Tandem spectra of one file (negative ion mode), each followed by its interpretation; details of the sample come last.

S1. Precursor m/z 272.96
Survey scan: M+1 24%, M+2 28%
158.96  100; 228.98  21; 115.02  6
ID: Likely inorganic or metal-containing ion. A better scan would help confirm this. Confidence 0.78. tR 293 s. Energy setting: 35.

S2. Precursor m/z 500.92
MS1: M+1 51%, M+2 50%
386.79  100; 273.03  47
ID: Likely inorganic or metal-containing ion. A better scan would help confirm this. Confidence 0.78. tR 294 s. Energy setting: 35.

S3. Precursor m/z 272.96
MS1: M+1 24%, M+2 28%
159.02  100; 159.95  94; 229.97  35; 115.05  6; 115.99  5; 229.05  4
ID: Likely inorganic or metal-containing ion. A better scan would help confirm this. Confidence 0.78. tR 294 s. Energy setting: 35.

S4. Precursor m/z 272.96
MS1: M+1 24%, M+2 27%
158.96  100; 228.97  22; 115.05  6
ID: Likely inorganic or metal-containing ion. Confidence 0.65. tR 295 s. Energy setting: 35.

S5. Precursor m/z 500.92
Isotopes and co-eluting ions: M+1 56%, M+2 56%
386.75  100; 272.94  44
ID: Likely inorganic or metal-containing ion. A better scan would help confirm this. Confidence 0.78. tR 296 s. Energy setting: 35.

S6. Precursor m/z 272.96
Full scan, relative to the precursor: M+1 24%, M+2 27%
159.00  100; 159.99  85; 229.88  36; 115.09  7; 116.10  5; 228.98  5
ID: Likely inorganic or metal-containing ion. A better scan would help confirm this. Confidence 0.78. tR 296 s. Energy setting: 35.

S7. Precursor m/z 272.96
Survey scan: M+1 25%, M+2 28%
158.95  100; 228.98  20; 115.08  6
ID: Likely inorganic or metal-containing ion. Confidence 0.65. tR 296 s. Energy setting: 35.

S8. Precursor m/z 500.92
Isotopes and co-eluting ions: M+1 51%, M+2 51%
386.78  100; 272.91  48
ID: Likely inorganic or metal-containing ion. Confidence 0.80. tR 297 s. Energy setting: 35.

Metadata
Listed for the study as a whole: Jatropha curcas, blank sample
MS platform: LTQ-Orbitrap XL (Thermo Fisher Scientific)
This injection: dev stage: stage 1 (female flower-buds); isolate: KDRI2022_SE15_JC0001; organism: Jatropha curcas
Data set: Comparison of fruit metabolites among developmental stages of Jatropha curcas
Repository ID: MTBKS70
